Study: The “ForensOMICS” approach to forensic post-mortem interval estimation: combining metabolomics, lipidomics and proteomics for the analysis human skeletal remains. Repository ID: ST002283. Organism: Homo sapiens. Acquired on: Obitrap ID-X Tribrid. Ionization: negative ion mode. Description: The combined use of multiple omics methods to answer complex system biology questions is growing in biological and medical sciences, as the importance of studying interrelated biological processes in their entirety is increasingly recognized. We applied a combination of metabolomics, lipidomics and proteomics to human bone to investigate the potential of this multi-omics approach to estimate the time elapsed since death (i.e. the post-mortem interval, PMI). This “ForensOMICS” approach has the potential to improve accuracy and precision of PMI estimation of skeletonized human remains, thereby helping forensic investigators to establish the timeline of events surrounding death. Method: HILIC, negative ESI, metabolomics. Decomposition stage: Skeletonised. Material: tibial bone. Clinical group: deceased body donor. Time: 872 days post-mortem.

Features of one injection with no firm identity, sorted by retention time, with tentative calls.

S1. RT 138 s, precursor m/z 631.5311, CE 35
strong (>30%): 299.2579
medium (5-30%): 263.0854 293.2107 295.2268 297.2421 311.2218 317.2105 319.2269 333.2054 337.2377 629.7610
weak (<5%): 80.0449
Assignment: Tentative formulas, best first: C40H71O5- (score 0.58, explains 90%). Assuming C40H71O5-: peaks explained: 337.2377 C20H33O4-, 333.2054 C20H29O4-, 319.2269 C20H31O3-, 317.2105 C20H29O3-, 311.2218 C18H31O4-, 299.2579 C18H35O3-, 297.2421 C18H33O3-, 295.2268 C18H31O3-, 293.2107 C18H29O3-. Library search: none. The spectrum may be mixed.

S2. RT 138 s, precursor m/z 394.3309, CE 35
strong (>30%): 295.2262 [C18H31O3- (loss of C6H13N)] 377.3041 [C24H41O3- (loss of NH3)] 394.3305 [C24H44NO3- (precursor)]
weak (<5%): 130.0867 155.1433 185.1174 [C10H17O3-] 251.2368 267.1952 [C16H27O3-]
Assignment: The ion is C24H44NO3-. Likely class: Carboxylic acids and derivatives. A better scan would help confirm this. Confidence 0.92.

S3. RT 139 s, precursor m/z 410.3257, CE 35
strong (>30%): 295.2263 [C18H31O3-] 297.2420 [C18H33O3-] 298.2733 [C18H36NO2-] 410.3266 [C24H44NO4- (precursor)]
medium (5-30%): 119.8652 125.0931 129.0551 [C6H9O3-] 143.1005 152.1462 279.2313 [C18H31O2-] 280.2640 [C18H34NO-] 364.2923 366.3724 377.3044
Assignment: Tentative composition C24H44NO4-. Another ion of the same compound would help confirm this. Confidence 0.60.

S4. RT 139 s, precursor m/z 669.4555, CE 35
strong (>30%): 311.2216 [C18H31O4-] 623.4514 [C36H63O8- (loss of CH2O2)]
medium (5-30%): 171.1015 [C9H15O3-] 201.1111 [C10H17O4-] 284.7553 293.2099 [C18H29O3-] 299.2579 [C18H35O3-] 387.2501 389.3734 397.2452 [C18H37O9-] 459.9106 623.3940 663.2263 669.4491 [C37H65O10- (precursor)]
Assignment: The ion is C37H65O10-. Likely class: Glycerolipids. A better scan would help confirm this. Confidence 0.98.

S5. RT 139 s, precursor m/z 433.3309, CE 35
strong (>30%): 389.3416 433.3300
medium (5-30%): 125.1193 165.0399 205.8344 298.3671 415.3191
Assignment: Tentative composition C27H45O4-.

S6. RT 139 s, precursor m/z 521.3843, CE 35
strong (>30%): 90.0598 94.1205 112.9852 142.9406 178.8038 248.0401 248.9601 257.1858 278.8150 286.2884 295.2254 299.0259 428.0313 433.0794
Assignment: Tentative composition C31H53O6-. Another ion of the same compound would help confirm this. Much of the strong signal is not assigned to this ion.

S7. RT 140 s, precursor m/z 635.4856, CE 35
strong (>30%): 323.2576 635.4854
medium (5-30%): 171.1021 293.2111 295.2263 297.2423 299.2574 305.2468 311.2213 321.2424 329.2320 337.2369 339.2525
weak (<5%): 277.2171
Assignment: Tentative formulas, best first: C38H67O7- (score 0.67, explains 93%); C33H67N2O9- (score 0.25, explains 93%). Top candidate: [M-H]- of C38H68O7. Assuming C38H67O7-: fragments: 339.2525 C20H35O4-, 337.2369 C20H33O4-, 329.2320 C18H33O5-, 323.2576 C20H35O3-, 321.2424 C20H33O3-, 311.2213 C18H31O4-, 305.2468 C20H33O2-, 299.2574 C18H35O3-, 297.2423 C18H33O3-, 295.2263 C18H31O3-, 293.2111 C18H29O3-, 277.2171 C18H29O2-, 171.1021 C9H15O3-. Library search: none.

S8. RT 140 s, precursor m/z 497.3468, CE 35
strong (>30%): 171.1017 [C9H15O3-] 279.2314 [C18H31O2-] 311.2213 [C18H31O4-] 429.3187 [C24H45O6- (loss of C4H4O)] 451.3425 [C27H47O5- (loss of CH2O2)] 497.3463 [C28H49O7- (precursor)]
medium (5-30%): 129.9704 164.0711 217.1072 [C10H17O5-] 235.1179 [C10H19O6-] 253.2161 [C16H29O2-] 265.8816 281.2471 [C18H33O2-] 297.2426 [C18H33O3-]
Assignment: Tentative composition C28H49O7-. Confidence 0.63.
